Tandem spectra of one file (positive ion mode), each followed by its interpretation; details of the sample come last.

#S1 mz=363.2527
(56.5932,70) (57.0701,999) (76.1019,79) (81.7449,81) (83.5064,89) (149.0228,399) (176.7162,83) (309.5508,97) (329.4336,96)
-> Likely Diheptyl phthalate, CCCCCCCOC(=O)c1ccccc1C(=O)OCCCCCCC or a close isomer (C22H34O4, [M+H]+). Class: Benzene and substituted derivatives.
Structure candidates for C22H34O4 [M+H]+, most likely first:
Diisoheptyl phthalate, CC(C)CCCCOC(=O)c1ccccc1C(=O)OCCCCC(C)C: 30%
Diheptyl phthalate, CCCCCCCOC(=O)c1ccccc1C(=O)OCCCCCCC: 16%
bis(3-ethylpentan-3-yl) benzene-1,2-dicarboxylate, CCC(CC)(CC)OC(=O)c1ccccc1C(=O)OC(CC)(CC)CC: 4%
not listed: 50%
Peak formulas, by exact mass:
m/z 149.0228 C8H5O3+
m/z 57.0701 C4H9+

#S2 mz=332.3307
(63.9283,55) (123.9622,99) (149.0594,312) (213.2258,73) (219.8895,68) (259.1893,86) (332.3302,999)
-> Ion formula probably C23H42N+.

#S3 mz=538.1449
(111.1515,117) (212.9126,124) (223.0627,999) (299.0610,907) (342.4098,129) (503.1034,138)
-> Likely siloxane background ion.

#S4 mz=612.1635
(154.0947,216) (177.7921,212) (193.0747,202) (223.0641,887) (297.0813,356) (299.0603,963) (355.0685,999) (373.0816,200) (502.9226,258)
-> Likely siloxane background ion.

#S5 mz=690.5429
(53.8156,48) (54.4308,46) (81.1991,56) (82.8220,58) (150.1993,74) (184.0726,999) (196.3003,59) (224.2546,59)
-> Probably PC O-30:1, C38H76NO7P, as [M+H]+. A better scan would help confirm this.
Peak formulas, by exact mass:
m/z 184.0726 C5H15NO4P+

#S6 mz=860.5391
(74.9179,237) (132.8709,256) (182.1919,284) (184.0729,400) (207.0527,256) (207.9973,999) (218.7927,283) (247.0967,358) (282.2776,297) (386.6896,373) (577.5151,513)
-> Probably PS 40:5, C46H80NO10P, as [M+Na]+. Another ion of the same compound would help confirm this.
Peak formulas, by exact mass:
m/z 282.2776 C18H36NO+
m/z 247.0967 C14H15O4+
m/z 207.9973 C3H8NNaO6P+
m/z 207.0527 C10H9NO4+•

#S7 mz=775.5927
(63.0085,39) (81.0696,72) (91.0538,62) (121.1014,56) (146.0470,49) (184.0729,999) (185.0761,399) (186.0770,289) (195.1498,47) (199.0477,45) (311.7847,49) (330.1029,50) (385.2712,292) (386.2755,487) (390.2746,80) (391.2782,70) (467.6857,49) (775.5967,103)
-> Unassigned.

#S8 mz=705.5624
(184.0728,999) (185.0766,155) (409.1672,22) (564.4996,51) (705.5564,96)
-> [M+H]+ of PC O-31:1, C39H78NO7P. The selected precursor is its M+1 isotope peak.

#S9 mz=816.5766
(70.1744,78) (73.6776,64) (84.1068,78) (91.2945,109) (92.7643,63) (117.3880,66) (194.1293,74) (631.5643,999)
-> Ion formula probably C44H83NO10P+.
Peak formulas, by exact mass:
m/z 631.5643 C41H75O4+

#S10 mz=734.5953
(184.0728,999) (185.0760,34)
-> Tentatively the lipid PC O-33:1 (C41H82NO7P, [M+H]+). The selected precursor is its M+2 isotope peak.

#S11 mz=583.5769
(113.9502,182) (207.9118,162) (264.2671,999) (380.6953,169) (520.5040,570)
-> Probably Cer 36:1;O2, C36H71NO3, as [M+NH4]+.

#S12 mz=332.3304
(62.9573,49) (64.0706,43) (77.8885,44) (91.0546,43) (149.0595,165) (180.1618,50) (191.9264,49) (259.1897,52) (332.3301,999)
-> Ion formula probably C23H42N+. The call may need more than this one scan.

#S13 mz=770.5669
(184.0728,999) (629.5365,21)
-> Ion formula probably C43H81NO8P+.
Peak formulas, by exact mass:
m/z 184.0728 C5H15NO4P+

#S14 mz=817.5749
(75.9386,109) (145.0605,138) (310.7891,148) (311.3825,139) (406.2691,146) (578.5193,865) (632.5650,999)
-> Tentatively the lipid PS 38:2 (C44H82NO10P, [M+H]+). The selected precursor is its M+1 isotope peak.

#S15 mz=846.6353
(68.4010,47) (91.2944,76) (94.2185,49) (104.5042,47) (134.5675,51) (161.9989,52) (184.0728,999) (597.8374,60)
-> C50H89NO7P+; most likely C50H88NO7P as [M+H]+. No structure assigned. Class: Glycerophospholipids.
Peak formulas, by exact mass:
m/z 184.0728 C5H15NO4P+

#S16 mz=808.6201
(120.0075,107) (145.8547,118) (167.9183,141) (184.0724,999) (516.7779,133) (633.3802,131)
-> Ion formula probably C47H87NO7P+. Class: Glycerophospholipids.
Peak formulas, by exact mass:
m/z 184.0724 C5H15NO4P+

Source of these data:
Organism or sample type: Homo sapiens
Instrument: Thermo Q Exactive Orbitrap
Study design: Lipidomics of CWR22res prostate cancer cells comparing empty-vector control with THEM6 overexpression. Part of a study of how THEM6 shapes lipid remodelling, especially ether lipids, in castration-resistant prostate cancer. Each line was run in three biological replicates with three injection sets.
Strain: CWR22res
Genotype: THEM6 overexpression
Material: prostate cancer cells
Extract: butanol-methanol 1:1
This injection: condition: CWR22res_T6_OE
Study: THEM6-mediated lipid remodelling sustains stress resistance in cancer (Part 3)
